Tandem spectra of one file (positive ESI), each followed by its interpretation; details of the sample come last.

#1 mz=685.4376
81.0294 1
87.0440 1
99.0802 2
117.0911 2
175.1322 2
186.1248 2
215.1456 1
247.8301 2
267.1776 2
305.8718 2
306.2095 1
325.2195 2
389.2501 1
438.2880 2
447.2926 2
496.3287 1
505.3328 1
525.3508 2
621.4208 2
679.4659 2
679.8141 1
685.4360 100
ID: Tentative composition C42H63NaO4P+. Another ion of the same compound would help confirm this. RT 10.3 min.

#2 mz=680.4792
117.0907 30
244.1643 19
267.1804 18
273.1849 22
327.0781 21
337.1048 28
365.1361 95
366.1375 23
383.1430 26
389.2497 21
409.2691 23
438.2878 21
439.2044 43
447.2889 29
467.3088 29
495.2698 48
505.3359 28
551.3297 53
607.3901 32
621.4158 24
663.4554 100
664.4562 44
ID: [M+NH4]+ of C42H63O4P, probably Tris(2,4-di-tert-butylphenyl)phosphate, CC(C)(C)c1ccc(OP(=O)(Oc2ccc(C(C)(C)C)cc2C(C)(C)C)Oc2ccc(C(C)(C)C)cc2C(C)(C)C)c(C(C)(C)C)c1. RT 10.3 min.

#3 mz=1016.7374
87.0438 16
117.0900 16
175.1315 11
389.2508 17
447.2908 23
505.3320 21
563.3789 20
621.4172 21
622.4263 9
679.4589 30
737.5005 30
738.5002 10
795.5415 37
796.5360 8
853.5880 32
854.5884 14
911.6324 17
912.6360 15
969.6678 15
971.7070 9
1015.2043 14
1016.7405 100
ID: Low-mass fragments fit 87.0438 C4H7O2+. Formula: undetermined. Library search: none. RT 10.4 min.

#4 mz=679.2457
81.0291 5
99.0796 5 C6H11O+
117.0884 10
233.1743 5
244.1621 5
247.8282 6
248.1646 7
267.1797 7
337.1041 55
338.1090 7
365.1345 100
366.1378 22
380.2487 5
389.2511 10
409.2619 7
438.7879 5
447.2913 8
496.3337 5
525.3485 6
563.3762 7
663.4557 12
677.4100 16
ID: Tentative composition C35H35N8O5S+. Confidence 0.68. RT 10.4 min.
Ranked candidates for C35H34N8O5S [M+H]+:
- [C-]#[N+]C(=Cc1cc2c(s1)-c1ccc(N(C)CCOC(=O)NCc3ccc(COc4nc(N)nc5nc[nH]c45)cc3)cc1C2(C)C)C(=O)OC: 21%
- COC(=O)C(C#N)=Cc1cc2c(s1)-c1ccc(N(C)CCOC(=O)NCc3ccc(COc4nc(N)nc5nc[nH]c45)cc3)cc1C2(C)C: 12%
- other: 67%

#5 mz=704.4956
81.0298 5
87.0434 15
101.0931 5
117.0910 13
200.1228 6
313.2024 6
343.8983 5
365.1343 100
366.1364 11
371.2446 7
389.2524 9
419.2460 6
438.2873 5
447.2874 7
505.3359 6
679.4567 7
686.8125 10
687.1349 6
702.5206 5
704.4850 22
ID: Low-mass fragments fit 117.0910 C6H13O2+, 87.0434 C4H7O2+. Formula: undetermined. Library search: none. RT 10.4 min.

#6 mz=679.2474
175.1289 6
186.1214 8
244.1655 5 C11H22N3O3+
247.8280 6
267.1794 7
273.1837 5
337.1031 57
338.1061 15
351.2222 6
365.1353 100
366.1382 28
409.2656 7
438.2814 7
447.2918 8
467.3056 12
496.3314 10
505.3330 6
525.3486 5
607.3958 5
663.4454 9
664.4572 7
677.4105 25
ID: Tentative composition C35H35N8O5S+. A better scan would help confirm this. Confidence 0.67. RT 10.4 min.
Ranked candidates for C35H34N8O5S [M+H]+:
- [C-]#[N+]C(=Cc1cc2c(s1)-c1ccc(N(C)CCOC(=O)NCc3ccc(COc4nc(N)nc5nc[nH]c45)cc3)cc1C2(C)C)C(=O)OC: 13%
- COC(=O)C(C#N)=Cc1cc2c(s1)-c1ccc(N(C)CCOC(=O)NCc3ccc(COc4nc(N)nc5nc[nH]c45)cc3)cc1C2(C)C: 8%
- other: 79%

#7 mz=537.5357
254.2465 5 C16H32NO+
281.2929 18
282.2788 100 C18H36NO+
283.2827 19
284.2843 4
299.3048 18 C18H39N2O+
300.3011 5
537.5338 43 C34H69N2O2+ (precursor)
ID: [M+H]+ of C34H68N2O2; a weak lead is N-[2-(hexadecanoylamino)ethyl]hexadecanamide, CCCCCCCCCCCCCCCC(=O)NCCNC(=O)CCCCCCCCCCCCCCC or something close to it. A better scan would help confirm this. Confidence 0.70. RT 10.4 min.
Ranked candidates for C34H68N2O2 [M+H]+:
- N-[2-(hexadecanoylamino)ethyl]hexadecanamide, CCCCCCCCCCCCCCCC(=O)NCCNC(=O)CCCCCCCCCCCCCCC: 70%
- other: 30%

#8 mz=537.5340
281.2942 16 C18H37N2+
282.2782 100 C18H36NO+
283.2820 19
299.3043 18 C18H39N2O+
300.3076 4
537.5338 56 C34H69N2O2+ (precursor)
ID: [M+H]+ of C34H68N2O2; a weak lead is N-[2-(hexadecanoylamino)ethyl]hexadecanamide, CCCCCCCCCCCCCCCC(=O)NCCNC(=O)CCCCCCCCCCCCCCC or something close to it. Likely class: Fatty Acyls. Confidence 0.68. RT 10.5 min.
Ranked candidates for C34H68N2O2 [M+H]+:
- N-[2-(hexadecanoylamino)ethyl]hexadecanamide, CCCCCCCCCCCCCCCC(=O)NCCNC(=O)CCCCCCCCCCCCCCC: 68%
- other: 32%

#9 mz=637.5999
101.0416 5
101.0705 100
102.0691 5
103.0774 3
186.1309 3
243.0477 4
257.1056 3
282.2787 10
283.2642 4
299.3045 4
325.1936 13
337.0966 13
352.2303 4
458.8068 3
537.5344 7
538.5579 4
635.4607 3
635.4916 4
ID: Reads as inorganic or metal-containing ion. A better scan would help confirm this. Confidence 0.78. RT 10.5 min.

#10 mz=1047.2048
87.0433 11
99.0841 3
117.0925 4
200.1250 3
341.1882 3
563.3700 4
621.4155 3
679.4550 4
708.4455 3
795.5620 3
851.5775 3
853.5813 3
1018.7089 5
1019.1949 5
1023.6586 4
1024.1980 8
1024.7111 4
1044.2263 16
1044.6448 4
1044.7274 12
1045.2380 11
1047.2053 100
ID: Low-mass fragments fit 87.0433 C4H7O2+. Formula: undetermined. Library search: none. RT 10.5 min.

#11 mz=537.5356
281.2956 18 C18H37N2+
282.2791 100 C18H36NO+
283.2817 20
299.3051 25 C18H39N2O+
300.3077 5
537.5352 81 C34H69N2O2+ (precursor)
ID: [M+H]+ of C34H68N2O2; a weak lead is N-[2-(hexadecanoylamino)ethyl]hexadecanamide, CCCCCCCCCCCCCCCC(=O)NCCNC(=O)CCCCCCCCCCCCCCC or something close to it. Likely class: Fatty Acyls. Confidence 0.68. RT 10.5 min.
Ranked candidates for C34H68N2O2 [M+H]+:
- N-[2-(hexadecanoylamino)ethyl]hexadecanamide, CCCCCCCCCCCCCCCC(=O)NCCNC(=O)CCCCCCCCCCCCCCC: 68%
- other: 32%

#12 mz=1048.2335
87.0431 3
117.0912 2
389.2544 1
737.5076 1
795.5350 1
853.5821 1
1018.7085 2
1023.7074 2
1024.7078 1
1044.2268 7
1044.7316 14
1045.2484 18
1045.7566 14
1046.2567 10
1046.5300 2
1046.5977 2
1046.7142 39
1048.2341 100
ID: Low-mass fragments fit 117.0912 C6H13O2+, 87.0431 C4H7O2+. Formula: undetermined. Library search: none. RT 10.5 min.

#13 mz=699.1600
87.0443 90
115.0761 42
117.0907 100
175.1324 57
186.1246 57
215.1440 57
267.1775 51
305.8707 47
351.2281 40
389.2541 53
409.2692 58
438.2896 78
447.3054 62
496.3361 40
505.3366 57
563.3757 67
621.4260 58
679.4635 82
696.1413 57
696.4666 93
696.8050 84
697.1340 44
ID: Low-mass fragments fit 115.0761 C6H11O2+, 87.0443 C4H7O2+. Formula: undetermined. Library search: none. RT 10.5 min.

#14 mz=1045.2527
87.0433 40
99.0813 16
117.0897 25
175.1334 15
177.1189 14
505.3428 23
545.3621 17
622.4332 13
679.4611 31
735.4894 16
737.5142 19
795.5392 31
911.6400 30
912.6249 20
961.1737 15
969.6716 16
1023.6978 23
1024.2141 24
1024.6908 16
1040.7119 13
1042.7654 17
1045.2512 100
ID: Low-mass fragments fit 99.0813 C6H11O+, 87.0433 C4H7O2+. Formula: undetermined. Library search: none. RT 10.5 min.

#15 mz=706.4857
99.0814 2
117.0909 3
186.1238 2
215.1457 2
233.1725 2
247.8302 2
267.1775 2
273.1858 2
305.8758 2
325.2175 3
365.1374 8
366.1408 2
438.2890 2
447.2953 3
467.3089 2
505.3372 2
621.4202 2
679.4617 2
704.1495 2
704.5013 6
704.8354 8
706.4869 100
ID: Formula: undetermined. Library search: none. RT 10.5 min.

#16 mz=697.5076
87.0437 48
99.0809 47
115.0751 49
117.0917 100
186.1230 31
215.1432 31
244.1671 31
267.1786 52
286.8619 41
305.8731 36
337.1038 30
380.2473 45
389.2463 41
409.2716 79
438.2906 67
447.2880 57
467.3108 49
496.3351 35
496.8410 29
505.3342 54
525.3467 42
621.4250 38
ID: Low-mass fragments fit 117.0917 C6H13O2+, 99.0809 C6H11O+, 87.0437 C4H7O2+. Formula: undetermined. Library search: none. RT 10.6 min.

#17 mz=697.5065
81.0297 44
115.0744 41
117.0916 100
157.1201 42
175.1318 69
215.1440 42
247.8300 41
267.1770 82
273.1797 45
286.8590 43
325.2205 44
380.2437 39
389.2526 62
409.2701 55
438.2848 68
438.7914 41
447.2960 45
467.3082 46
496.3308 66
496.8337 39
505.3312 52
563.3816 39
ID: Low-mass fragments fit 117.0916 C6H13O2+. Formula: undetermined. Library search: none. RT 10.6 min.

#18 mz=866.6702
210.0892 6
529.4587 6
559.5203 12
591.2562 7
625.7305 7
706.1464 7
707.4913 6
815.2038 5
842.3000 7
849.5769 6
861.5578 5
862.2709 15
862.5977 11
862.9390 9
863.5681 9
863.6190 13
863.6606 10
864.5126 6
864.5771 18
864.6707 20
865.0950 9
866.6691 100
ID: Tentative composition C48H93NNaO10+. Another ion of the same compound would help confirm this. RT 10.6 min.

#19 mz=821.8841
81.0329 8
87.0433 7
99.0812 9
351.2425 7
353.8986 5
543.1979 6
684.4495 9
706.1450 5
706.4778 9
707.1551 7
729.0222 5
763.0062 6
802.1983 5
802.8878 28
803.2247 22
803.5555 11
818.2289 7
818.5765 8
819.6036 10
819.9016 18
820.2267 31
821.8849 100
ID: Low-mass fragments fit 99.0812 C6H11O+, 87.0433 C4H7O2+. Formula: undetermined. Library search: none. RT 10.6 min.

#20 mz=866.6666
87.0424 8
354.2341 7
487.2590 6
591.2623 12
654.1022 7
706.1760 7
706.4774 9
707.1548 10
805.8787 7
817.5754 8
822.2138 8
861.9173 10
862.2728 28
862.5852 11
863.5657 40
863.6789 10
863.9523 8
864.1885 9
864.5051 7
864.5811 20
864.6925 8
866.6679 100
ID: Tentative composition C48H93NNaO10+. Another ion of the same compound would help confirm this. Some main peaks are unassigned, so the spectrum may be mixed. RT 10.6 min.

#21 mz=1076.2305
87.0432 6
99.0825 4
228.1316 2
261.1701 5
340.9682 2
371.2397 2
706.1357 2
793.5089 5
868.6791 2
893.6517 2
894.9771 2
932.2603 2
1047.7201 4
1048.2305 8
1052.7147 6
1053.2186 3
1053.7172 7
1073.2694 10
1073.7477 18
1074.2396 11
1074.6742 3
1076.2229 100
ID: Precursor loses CO to 1048.2305. Low-mass fragments fit 87.0432 C4H7O2+. Formula: undetermined. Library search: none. RT 10.7 min.

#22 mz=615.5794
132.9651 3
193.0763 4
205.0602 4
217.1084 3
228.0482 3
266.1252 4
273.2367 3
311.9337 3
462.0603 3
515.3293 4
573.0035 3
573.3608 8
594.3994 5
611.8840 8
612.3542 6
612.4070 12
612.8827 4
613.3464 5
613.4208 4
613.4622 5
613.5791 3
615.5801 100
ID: Tentative composition C38H76N2NaO2+. Another ion of the same compound would help confirm this. RT 10.8 min.

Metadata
Organism or sample type: Homo sapiens
MS platform: maXis
Preparation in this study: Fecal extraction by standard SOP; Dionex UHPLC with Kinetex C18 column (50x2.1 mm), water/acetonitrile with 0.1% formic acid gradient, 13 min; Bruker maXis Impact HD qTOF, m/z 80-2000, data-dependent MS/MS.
Material: feces
Dataset: Danone fermentation study
